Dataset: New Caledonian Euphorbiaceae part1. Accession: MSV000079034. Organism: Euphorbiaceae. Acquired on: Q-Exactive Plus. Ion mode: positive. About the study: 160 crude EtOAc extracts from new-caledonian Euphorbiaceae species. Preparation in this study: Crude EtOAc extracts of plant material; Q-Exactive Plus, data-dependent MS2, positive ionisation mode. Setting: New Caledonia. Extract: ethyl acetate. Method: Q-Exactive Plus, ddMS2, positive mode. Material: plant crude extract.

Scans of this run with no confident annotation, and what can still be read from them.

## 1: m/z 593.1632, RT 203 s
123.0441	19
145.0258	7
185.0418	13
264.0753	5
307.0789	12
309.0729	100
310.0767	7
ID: Low-mass fragments fit 123.0441 C7H7O2+.

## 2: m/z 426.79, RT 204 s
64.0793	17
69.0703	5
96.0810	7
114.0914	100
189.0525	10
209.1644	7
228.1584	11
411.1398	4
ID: Low-mass fragments fit 114.0914 C6H12NO+, 96.0810 C6H10N+.

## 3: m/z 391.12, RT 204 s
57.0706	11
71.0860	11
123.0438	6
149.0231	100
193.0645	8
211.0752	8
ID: Low-mass fragments fit 149.0231 C8H5O3+, 123.0438 C7H7O2+, 71.0860 C5H11+. Commonly read as 149.0231 (phthalate), though other structures fit.

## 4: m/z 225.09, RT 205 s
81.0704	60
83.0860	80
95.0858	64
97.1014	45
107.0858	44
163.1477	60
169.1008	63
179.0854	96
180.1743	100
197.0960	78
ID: Low-mass fragments fit 169.1008 C13H13+, 107.0858 C8H11+, 97.1014 C7H13+, 95.0858 C7H11+, 83.0860 C6H11+, 81.0704 C6H9+.

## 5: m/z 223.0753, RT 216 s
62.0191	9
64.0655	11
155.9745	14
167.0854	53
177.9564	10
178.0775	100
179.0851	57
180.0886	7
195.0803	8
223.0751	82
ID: Not annotated.

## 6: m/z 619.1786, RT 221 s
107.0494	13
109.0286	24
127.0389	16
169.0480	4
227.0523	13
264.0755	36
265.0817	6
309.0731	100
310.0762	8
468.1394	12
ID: Low-mass fragments fit 127.0389 C6H7O3+, 109.0286 C6H5O2+, 107.0494 C7H7O+.

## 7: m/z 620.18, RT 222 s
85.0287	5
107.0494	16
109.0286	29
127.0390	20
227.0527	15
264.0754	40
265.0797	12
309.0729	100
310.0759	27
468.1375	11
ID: Low-mass fragments fit 127.0390 C6H7O3+, 109.0286 C6H5O2+, 107.0494 C7H7O+, 85.0287 C4H5O2+.

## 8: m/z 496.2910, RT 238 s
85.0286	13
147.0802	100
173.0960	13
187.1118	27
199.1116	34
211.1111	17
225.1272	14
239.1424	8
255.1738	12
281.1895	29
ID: Low-mass fragments fit 147.0802 C10H11O+, 85.0286 C4H5O2+.

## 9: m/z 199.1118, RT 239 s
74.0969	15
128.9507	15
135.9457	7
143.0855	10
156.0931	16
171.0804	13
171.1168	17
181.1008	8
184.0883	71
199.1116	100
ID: Low-mass fragments fit 171.1168 C13H15+, 143.0855 C11H11+, 74.0969 C4H12N+.

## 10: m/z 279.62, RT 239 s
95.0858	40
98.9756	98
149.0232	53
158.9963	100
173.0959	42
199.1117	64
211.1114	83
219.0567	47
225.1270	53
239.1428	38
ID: No confident match or formula.

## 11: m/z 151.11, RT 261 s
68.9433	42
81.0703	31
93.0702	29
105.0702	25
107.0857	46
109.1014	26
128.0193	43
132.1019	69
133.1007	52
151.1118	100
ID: Low-mass fragments fit 109.1014 C8H13+, 107.0857 C8H11+, 105.0702 C8H9+, 93.0702 C7H9+, 81.0703 C6H9+.

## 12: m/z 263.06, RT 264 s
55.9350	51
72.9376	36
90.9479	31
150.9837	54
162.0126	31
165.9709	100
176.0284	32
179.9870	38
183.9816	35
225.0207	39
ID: Unassigned.

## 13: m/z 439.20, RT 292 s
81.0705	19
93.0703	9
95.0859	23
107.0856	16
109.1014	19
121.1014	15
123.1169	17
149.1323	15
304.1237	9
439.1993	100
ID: Low-mass fragments fit 149.1323 C11H17+, 123.1169 C9H15+, 109.1014 C8H13+, 107.0856 C8H11+, 95.0859 C7H11+, 93.0703 C7H9+.

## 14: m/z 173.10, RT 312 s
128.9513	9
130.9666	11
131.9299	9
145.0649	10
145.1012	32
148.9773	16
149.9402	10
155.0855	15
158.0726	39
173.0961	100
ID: Unknown.

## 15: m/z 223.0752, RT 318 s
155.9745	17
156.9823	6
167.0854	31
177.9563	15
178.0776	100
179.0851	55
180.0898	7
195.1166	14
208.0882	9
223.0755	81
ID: No confident match or formula.

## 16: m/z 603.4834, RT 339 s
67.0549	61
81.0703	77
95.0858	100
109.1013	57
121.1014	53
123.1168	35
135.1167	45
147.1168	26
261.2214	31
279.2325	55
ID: Low-mass fragments fit 147.1168 C11H15+, 123.1168 C9H15+, 109.1013 C8H13+, 95.0858 C7H11+, 81.0703 C6H9+, 67.0549 C5H7+.

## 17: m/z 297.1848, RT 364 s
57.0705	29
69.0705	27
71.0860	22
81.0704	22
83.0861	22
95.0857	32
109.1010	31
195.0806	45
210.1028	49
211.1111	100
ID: Low-mass fragments fit 109.1010 C8H13+, 95.0857 C7H11+, 83.0861 C6H11+, 81.0704 C6H9+, 71.0860 C5H11+, 69.0705 C5H9+, 57.0705 C4H9+.

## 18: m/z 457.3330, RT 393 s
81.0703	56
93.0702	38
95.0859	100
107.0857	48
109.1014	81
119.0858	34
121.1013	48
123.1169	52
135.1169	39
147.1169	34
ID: Low-mass fragments fit 147.1169 C11H15+, 123.1169 C9H15+, 119.0858 C9H11+, 109.1014 C8H13+, 107.0857 C8H11+, 95.0859 C7H11+, 93.0702 C7H9+, 81.0703 C6H9+.

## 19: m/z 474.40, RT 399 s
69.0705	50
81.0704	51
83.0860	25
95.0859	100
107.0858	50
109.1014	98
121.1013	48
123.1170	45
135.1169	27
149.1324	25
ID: Low-mass fragments fit 149.1324 C11H17+, 123.1170 C9H15+, 109.1014 C8H13+, 107.0858 C8H11+, 95.0859 C7H11+, 83.0860 C6H11+, 81.0704 C6H9+, 69.0705 C5H9+.

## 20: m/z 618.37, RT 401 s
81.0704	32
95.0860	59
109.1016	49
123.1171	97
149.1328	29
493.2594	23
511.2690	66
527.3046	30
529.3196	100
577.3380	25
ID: Low-mass fragments fit 149.1328 C11H17+, 123.1171 C9H15+, 109.1016 C8H13+, 95.0860 C7H11+, 81.0704 C6H9+.

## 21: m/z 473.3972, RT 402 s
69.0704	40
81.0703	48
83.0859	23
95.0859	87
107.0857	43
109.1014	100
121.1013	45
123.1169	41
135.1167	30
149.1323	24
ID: Low-mass fragments fit 149.1323 C11H17+, 123.1169 C9H15+, 109.1014 C8H13+, 107.0857 C8H11+, 95.0859 C7H11+, 83.0859 C6H11+, 81.0703 C6H9+, 69.0704 C5H9+.

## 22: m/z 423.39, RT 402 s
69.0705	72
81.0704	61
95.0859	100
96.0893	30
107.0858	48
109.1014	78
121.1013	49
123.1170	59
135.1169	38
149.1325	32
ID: Low-mass fragments fit 149.1325 C11H17+, 123.1170 C9H15+, 109.1014 C8H13+, 107.0858 C8H11+, 95.0859 C7H11+, 81.0704 C6H9+, 69.0705 C5H9+.

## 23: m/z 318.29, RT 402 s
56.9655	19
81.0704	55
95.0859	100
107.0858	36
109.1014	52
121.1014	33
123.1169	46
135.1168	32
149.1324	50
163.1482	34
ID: Low-mass fragments fit 163.1482 C12H19+, 149.1324 C11H17+, 123.1169 C9H15+, 109.1014 C8H13+, 107.0858 C8H11+, 95.0859 C7H11+, 81.0704 C6H9+.

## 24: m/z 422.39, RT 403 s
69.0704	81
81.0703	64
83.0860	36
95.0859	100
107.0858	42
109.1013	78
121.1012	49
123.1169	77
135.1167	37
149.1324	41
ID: Low-mass fragments fit 149.1324 C11H17+, 123.1169 C9H15+, 109.1013 C8H13+, 107.0858 C8H11+, 95.0859 C7H11+, 83.0860 C6H11+, 81.0703 C6H9+, 69.0704 C5H9+.

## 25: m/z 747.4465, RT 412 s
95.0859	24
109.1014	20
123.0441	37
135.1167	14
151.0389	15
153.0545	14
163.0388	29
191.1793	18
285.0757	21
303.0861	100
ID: Low-mass fragments fit 153.0545 C8H9O3+, 123.0441 C7H7O2+, 109.1014 C8H13+, 95.0859 C7H11+.

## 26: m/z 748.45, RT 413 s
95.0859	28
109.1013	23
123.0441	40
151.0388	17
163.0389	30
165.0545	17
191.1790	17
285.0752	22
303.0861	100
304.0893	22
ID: Low-mass fragments fit 151.0388 C8H7O3+, 123.0441 C7H7O2+, 109.1013 C8H13+, 95.0859 C7H11+.

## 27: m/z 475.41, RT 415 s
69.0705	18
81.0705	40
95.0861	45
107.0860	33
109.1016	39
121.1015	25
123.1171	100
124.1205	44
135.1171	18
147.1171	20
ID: Low-mass fragments fit 147.1171 C11H15+, 123.1171 C9H15+, 109.1016 C8H13+, 107.0860 C8H11+, 95.0861 C7H11+, 81.0705 C6H9+.

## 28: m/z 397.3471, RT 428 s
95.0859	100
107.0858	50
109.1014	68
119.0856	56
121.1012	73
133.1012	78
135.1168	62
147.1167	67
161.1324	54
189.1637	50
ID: Low-mass fragments fit 161.1324 C12H17+, 147.1167 C11H15+, 119.0856 C9H11+, 109.1014 C8H13+, 107.0858 C8H11+, 95.0859 C7H11+.

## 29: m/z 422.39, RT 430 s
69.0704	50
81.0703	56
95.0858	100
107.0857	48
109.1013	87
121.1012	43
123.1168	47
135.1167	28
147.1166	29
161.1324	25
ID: Low-mass fragments fit 161.1324 C12H17+, 147.1166 C11H15+, 123.1168 C9H15+, 109.1013 C8H13+, 107.0857 C8H11+, 95.0858 C7H11+, 81.0703 C6H9+, 69.0704 C5H9+.

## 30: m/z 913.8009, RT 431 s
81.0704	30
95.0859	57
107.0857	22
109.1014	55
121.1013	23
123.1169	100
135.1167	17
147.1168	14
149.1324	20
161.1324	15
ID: Low-mass fragments fit 161.1324 C12H17+, 149.1324 C11H17+, 147.1168 C11H15+, 123.1169 C9H15+, 109.1014 C8H13+, 107.0857 C8H11+, 95.0859 C7H11+, 81.0704 C6H9+.

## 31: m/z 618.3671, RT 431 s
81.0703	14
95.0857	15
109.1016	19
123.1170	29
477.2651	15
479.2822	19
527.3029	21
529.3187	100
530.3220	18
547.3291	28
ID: Low-mass fragments fit 123.1170 C9H15+, 109.1016 C8H13+, 95.0857 C7H11+, 81.0703 C6H9+.

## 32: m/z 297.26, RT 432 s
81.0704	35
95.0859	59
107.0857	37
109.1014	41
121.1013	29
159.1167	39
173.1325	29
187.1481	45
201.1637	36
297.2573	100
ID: Low-mass fragments fit 109.1014 C8H13+, 95.0859 C7H11+, 81.0704 C6H9+.

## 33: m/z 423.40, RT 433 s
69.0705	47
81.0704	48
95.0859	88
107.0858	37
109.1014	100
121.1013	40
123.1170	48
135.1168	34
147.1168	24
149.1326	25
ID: Low-mass fragments fit 149.1326 C11H17+, 147.1168 C11H15+, 123.1170 C9H15+, 109.1014 C8H13+, 107.0858 C8H11+, 95.0859 C7H11+, 81.0704 C6H9+, 69.0705 C5H9+.

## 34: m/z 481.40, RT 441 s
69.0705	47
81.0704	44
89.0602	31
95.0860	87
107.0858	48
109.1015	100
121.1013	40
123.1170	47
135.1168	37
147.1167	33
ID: Low-mass fragments fit 147.1167 C11H15+, 123.1170 C9H15+, 109.1015 C8H13+, 107.0858 C8H11+, 95.0860 C7H11+, 89.0602 C4H9O2+, 81.0704 C6H9+, 69.0705 C5H9+. Commonly read as 89.0602 (polyethylene glycol unit), though other structures fit.
